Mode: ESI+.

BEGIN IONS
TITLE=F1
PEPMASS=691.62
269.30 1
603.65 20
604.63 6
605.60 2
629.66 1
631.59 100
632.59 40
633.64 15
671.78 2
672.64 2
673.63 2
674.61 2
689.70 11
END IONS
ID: Reads as inorganic or metal-containing ion. RT 4.1 min.

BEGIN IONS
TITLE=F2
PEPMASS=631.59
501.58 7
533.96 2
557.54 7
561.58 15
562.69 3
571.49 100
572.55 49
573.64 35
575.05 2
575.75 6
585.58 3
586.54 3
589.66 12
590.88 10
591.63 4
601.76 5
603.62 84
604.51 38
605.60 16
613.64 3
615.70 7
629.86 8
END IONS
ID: Reads as inorganic or metal-containing ion. RT 4.1 min.

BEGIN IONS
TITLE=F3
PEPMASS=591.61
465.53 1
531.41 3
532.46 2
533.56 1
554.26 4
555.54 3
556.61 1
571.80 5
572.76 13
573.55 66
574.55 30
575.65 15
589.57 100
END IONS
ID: Reads as inorganic or metal-containing ion. RT 4.1 min.

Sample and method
Source: Halalkaliarchaeum desulfuricum
MS platform: LTQ XL
Run details: material: archaeal biomass lipid extract; setting: hypersaline lake isolate
Data set: Lipidome of archaea From Hypersaline Lakes2
